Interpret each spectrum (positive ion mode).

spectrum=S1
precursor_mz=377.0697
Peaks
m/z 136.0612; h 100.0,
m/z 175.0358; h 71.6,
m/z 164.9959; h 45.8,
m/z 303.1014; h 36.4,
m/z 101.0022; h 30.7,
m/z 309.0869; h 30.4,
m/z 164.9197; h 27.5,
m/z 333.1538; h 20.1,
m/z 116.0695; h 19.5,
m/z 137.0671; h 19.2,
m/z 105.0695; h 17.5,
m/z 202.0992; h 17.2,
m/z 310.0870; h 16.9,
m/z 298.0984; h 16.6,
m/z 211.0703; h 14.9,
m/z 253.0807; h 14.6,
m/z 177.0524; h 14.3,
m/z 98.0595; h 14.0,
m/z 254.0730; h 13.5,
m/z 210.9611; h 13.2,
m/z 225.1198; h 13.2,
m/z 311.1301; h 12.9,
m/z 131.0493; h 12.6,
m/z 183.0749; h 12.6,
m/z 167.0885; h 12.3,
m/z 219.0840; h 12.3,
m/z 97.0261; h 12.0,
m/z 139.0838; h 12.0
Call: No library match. No formula scored well. Small ions: 116.0695 C5H10NO2+. RT = 100 s

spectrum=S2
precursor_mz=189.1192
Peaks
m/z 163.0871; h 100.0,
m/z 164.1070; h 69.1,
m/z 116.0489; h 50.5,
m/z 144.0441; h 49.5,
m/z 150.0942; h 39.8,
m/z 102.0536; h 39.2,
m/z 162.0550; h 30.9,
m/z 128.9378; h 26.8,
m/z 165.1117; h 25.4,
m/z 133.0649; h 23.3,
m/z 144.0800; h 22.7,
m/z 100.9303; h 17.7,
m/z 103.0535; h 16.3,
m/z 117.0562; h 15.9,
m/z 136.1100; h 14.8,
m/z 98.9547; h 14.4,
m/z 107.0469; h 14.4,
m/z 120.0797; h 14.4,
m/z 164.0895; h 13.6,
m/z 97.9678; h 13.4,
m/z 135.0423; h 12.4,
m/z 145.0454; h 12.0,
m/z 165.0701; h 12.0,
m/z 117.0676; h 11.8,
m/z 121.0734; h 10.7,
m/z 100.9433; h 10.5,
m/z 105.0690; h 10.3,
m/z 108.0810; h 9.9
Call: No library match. No formula scored well. RT = 143 s

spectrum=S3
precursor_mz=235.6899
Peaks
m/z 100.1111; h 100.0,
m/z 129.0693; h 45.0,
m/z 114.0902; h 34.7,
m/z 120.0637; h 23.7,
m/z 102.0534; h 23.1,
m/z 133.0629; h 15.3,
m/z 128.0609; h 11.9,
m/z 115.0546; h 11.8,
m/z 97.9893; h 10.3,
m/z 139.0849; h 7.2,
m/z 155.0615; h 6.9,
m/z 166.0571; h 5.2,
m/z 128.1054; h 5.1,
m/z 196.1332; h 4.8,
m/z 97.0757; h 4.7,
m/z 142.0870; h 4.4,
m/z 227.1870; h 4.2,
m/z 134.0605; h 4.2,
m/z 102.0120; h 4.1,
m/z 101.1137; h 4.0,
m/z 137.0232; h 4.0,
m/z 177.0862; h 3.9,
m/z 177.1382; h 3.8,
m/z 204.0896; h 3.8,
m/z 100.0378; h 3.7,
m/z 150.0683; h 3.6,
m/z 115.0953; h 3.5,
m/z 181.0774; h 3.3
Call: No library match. No formula scored well. RT = 242 s

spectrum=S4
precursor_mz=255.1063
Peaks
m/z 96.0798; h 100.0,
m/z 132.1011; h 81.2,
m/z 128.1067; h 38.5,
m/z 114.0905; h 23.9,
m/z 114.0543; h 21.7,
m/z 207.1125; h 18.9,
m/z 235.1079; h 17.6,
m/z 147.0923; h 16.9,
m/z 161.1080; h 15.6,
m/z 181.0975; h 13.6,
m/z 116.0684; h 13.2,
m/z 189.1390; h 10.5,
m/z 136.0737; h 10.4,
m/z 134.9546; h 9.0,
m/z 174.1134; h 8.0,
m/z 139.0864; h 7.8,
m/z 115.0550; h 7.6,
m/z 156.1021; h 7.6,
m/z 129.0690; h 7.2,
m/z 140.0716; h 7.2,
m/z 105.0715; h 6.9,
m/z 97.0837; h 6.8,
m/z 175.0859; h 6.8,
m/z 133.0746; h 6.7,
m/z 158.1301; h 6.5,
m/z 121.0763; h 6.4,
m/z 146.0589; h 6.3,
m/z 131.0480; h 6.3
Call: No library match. Ranked ion formulas (unconfirmed): C10H15N4O4+ (score 0.08, explains 75%). Small ions: 116.0684 C5H10NO2+. RT = 253 s

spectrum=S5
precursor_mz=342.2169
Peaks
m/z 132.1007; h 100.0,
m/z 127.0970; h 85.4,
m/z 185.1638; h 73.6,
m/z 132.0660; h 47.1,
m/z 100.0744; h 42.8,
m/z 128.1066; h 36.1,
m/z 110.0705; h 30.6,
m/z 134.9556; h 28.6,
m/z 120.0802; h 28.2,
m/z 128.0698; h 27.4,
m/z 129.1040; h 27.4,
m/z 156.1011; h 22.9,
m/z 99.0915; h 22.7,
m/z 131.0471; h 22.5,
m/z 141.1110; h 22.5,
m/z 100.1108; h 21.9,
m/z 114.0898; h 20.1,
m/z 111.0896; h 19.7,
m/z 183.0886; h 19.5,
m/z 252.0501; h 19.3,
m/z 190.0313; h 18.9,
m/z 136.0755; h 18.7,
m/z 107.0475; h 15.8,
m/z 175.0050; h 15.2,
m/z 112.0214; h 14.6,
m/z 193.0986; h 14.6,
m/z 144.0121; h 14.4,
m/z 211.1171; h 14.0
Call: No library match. Ranked ion formulas (unconfirmed): C20H28N3O2+ (score 0.26, explains 83%). Small ions: 100.1108 C6H14N+, 99.0915 C5H11N2+. RT = 269 s

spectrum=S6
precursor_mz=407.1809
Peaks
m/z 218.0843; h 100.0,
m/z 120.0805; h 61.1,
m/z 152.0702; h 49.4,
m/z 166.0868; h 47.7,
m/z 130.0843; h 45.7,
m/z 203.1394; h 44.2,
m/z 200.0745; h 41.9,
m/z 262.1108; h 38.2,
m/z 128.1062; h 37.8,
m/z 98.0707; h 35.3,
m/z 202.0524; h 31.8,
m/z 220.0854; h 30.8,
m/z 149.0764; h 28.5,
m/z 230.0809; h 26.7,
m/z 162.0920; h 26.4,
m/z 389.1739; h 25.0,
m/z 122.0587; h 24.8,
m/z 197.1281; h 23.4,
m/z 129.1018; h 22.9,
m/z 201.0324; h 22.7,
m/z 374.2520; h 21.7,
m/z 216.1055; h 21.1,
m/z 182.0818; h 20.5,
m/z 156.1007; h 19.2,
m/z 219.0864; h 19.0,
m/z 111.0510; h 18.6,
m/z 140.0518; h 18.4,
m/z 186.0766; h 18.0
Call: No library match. Ranked ion formulas (unconfirmed): C17H31N2O7S+ (score 0.09, explains 96%). Losses from the precursor: H2O to 389.1739. RT = 274 s

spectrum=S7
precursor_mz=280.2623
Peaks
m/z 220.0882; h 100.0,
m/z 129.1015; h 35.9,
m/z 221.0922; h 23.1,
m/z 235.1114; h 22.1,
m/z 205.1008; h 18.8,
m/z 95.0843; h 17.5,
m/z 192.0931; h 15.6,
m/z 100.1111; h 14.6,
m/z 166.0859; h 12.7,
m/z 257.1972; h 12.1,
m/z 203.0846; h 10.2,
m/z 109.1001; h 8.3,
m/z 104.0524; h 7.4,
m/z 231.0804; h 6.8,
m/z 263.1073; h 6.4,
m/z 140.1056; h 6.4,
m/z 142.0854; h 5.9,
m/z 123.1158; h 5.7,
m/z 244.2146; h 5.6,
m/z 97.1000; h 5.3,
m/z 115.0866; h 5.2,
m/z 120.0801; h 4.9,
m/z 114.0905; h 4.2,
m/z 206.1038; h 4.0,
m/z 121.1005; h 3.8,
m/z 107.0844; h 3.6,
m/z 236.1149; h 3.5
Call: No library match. No formula scored well. Small ions: 100.1111 C6H14N+, 97.1000 C7H13+. RT = 305 s

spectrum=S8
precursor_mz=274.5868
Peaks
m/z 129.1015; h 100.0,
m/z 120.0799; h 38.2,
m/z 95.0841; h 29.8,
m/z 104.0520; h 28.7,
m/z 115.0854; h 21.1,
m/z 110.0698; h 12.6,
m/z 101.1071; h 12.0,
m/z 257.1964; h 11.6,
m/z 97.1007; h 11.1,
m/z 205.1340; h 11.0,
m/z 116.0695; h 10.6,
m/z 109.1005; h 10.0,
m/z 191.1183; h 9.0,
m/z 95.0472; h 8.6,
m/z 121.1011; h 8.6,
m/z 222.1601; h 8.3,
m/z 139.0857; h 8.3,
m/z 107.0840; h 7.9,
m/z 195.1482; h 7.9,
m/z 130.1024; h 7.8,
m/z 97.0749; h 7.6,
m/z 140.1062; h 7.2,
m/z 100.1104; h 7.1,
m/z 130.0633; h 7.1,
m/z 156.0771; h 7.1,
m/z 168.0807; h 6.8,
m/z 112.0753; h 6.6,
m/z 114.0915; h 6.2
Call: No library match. No formula scored well. RT = 307 s

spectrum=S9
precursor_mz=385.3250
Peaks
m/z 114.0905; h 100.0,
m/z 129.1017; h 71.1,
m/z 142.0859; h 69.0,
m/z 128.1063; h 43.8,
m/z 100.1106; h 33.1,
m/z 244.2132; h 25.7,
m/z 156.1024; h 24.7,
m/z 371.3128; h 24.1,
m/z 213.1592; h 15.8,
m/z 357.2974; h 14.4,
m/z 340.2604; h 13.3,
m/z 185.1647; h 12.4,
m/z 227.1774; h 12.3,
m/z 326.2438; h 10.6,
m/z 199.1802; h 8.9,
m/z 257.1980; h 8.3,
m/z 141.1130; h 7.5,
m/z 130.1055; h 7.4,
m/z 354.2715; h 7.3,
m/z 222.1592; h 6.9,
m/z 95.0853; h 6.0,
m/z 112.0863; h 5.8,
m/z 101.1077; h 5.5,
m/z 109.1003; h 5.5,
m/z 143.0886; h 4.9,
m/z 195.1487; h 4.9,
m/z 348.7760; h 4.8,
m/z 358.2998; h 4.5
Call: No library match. No formula scored well. Small ions: 101.1077 C5H13N2+, 100.1106 C6H14N+. RT = 327 s

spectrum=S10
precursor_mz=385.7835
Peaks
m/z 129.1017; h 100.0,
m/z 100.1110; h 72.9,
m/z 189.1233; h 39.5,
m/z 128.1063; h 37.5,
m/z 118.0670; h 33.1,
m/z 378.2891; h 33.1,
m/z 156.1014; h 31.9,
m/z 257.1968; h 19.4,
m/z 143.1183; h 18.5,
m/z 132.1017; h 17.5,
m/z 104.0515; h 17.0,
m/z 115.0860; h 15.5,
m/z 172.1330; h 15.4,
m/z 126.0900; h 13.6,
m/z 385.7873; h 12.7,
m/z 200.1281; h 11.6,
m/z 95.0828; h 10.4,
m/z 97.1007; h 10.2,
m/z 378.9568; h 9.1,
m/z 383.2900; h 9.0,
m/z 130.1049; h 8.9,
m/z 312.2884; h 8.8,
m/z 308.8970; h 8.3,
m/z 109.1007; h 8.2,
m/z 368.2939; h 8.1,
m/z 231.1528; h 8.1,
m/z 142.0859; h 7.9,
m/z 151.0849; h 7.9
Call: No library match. No formula scored well. Small ions: 115.0860 C5H11N2O+, 100.1110 C6H14N+, 97.1007 C7H13+. RT = 382 s

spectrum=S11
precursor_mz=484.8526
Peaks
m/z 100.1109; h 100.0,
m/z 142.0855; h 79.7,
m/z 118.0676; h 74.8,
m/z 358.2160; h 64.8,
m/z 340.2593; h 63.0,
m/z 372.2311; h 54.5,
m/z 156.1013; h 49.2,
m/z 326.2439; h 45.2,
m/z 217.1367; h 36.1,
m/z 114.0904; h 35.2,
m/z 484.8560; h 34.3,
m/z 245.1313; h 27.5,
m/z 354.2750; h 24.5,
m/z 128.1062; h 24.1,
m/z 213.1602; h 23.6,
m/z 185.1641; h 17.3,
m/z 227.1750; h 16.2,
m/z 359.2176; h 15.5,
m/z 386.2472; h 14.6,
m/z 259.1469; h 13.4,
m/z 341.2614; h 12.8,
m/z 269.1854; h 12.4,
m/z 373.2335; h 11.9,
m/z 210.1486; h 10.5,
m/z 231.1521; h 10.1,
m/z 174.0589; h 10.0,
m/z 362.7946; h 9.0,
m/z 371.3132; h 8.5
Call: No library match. No formula scored well. Small ions: 100.1109 C6H14N+. RT = 417 s

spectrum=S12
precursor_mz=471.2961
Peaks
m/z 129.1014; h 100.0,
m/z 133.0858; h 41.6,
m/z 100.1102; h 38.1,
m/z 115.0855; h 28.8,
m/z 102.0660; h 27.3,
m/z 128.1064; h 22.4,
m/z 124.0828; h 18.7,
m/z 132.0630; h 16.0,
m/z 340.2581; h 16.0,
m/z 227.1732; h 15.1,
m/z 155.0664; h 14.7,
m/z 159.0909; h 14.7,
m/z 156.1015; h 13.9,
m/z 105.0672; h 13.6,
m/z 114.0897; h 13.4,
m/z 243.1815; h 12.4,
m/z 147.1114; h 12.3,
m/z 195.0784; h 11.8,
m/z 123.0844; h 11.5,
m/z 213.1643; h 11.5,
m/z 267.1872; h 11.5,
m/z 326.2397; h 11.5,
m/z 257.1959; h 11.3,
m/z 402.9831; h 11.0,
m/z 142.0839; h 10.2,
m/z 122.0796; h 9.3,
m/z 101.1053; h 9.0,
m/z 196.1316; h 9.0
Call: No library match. No formula scored well. Small ions: 132.0630 C5H10NO3+, 122.0796 C4H12NO3+, 115.0855 C5H11N2O+, 101.1053 C5H13N2+, 100.1102 C6H14N+. RT = 450 s

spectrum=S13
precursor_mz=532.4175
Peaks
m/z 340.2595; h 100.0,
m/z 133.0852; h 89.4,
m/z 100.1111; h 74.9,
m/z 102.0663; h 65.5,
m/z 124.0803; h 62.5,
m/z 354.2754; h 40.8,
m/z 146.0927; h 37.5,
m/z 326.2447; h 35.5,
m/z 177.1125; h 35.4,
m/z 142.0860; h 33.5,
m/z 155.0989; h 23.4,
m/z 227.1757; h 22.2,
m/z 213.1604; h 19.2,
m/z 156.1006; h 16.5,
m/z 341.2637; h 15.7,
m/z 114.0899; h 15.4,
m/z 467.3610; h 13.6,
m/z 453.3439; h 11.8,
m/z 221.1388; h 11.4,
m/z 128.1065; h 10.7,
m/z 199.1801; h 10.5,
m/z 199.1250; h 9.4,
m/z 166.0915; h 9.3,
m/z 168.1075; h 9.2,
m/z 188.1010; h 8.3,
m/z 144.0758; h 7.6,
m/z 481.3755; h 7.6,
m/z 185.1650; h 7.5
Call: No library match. Ranked ion formulas (unconfirmed): C29H58NO7+ (score 0.44, explains 89%). Small ions: 100.1111 C6H14N+. RT = 461 s

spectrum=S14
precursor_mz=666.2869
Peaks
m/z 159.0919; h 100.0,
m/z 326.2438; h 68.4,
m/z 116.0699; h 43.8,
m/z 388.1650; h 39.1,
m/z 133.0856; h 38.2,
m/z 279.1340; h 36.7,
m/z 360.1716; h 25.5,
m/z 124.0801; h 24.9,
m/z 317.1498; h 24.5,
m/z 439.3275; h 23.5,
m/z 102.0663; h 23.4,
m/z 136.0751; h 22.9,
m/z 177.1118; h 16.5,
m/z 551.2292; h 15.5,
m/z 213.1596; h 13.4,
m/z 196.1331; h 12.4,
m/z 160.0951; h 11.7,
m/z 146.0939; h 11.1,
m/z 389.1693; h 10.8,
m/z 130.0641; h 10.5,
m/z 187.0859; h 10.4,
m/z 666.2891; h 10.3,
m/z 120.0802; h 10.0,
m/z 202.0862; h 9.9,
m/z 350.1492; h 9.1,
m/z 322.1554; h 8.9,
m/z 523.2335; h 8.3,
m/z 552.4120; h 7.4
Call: Best ion formula, uncertain: C37H40N5O7+. RT = 472 s.
Peak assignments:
- 666.2891 C37H40N5O7+ (precursor)
- 551.2292 C32H31N4O5+ (C5H9NO2 lost)
- 213.1596 C11H21N2O2+
- 202.0862 C12H12NO2+
- 196.1331 C11H18NO2+
- 187.0859 C11H11N2O+
- 159.0919 C10H11N2+
- 146.0939 C10H12N+
- 136.0751 C8H10NO+
- 130.0641 C9H8N+
- 120.0802 C8H10N+
- 116.0699 C5H10NO2+
- 102.0663 C3H8N3O+
Candidates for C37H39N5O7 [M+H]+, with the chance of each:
- CC1OC(=O)C2CCCN2C(=O)C(Cc2ccc(O)cc2)NC(=O)C(Cc2c[nH]c3ccccc23)NC(=O)C(Cc2ccccc2)NC1=O (in silico) 11%
- something else 89%

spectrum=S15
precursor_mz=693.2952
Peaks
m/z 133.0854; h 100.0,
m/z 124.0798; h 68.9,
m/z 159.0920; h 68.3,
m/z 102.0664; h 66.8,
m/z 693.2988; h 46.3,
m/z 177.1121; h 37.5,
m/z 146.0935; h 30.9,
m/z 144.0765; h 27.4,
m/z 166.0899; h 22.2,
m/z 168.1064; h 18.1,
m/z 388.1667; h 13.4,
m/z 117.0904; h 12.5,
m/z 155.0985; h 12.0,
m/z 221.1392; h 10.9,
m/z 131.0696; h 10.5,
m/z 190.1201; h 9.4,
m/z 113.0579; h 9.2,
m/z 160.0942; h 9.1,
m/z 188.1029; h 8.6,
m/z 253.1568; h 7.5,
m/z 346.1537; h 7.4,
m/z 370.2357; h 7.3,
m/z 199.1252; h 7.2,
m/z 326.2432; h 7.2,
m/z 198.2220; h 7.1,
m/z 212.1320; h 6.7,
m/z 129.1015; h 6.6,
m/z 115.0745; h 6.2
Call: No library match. No formula scored well. RT = 482 s

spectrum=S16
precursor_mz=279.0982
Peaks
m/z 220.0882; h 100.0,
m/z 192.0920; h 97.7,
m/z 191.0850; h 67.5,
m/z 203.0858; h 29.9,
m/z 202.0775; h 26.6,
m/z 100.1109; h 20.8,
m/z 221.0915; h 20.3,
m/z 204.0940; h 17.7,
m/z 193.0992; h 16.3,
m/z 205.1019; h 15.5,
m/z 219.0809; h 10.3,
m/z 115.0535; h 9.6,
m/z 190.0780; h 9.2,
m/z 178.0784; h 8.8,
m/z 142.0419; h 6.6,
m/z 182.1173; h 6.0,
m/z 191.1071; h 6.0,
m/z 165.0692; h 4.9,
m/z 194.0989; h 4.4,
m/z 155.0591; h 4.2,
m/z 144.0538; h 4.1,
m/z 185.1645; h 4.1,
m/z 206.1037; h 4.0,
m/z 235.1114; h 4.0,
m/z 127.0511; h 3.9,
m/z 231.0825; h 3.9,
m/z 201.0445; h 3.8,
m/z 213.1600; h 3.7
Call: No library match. No formula scored well. Losses from the precursor: C3H2O3 to 193.0992. Small ions: 100.1109 C6H14N+. RT = 488 s

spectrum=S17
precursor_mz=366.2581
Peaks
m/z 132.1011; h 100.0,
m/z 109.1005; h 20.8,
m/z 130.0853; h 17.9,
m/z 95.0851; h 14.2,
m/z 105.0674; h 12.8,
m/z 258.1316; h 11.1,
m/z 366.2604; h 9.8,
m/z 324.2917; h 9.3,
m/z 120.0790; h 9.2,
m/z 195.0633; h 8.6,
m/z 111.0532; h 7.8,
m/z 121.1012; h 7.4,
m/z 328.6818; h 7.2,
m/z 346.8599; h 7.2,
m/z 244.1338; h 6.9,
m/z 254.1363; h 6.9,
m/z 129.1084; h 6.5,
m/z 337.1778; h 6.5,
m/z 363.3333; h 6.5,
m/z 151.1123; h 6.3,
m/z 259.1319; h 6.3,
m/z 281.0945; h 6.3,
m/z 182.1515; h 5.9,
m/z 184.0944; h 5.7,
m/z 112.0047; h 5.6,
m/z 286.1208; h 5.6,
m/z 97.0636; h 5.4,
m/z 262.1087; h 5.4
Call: Best ion formula, uncertain: C19H37NNaO4+. This ion alone may not settle the call. RT = 639 s.
Peak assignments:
- 366.2604 C19H37NNaO4+ (precursor)
- 254.1363 C11H21NNaO4+ (C8H16 lost)
- 151.1123 C10H15O+
- 132.1011 C6H14NO2+
- 130.0853 C6H12NO2+
- 121.1012 C9H13+
- 109.1005 C8H13+
- 95.0851 C7H11+

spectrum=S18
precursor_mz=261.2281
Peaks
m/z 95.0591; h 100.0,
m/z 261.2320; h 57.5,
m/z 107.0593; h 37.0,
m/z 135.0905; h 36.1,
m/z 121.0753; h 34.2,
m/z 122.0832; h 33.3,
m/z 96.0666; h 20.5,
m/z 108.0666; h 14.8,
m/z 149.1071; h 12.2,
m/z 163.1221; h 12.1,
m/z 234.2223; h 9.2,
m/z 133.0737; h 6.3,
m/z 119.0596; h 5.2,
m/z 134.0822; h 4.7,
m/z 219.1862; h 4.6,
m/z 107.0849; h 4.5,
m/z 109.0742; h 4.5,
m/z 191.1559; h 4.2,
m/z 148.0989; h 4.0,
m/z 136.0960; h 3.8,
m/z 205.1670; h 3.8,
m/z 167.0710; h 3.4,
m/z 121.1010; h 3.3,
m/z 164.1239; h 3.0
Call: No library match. Ranked ion formulas (unconfirmed): C17H29N2+ (score 0.20, explains 95%). RT = 770 s

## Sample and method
Organism or sample type: Photorhabdus or Xenorhabdus
MS platform: impact
Preparation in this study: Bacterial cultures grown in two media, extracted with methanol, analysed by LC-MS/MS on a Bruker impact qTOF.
Method: Bruker impact qTOF LC-MS/MS
Extract: methanol
Material: bacterial culture extract
Project: PhotoXeno Thai screen
Keywords: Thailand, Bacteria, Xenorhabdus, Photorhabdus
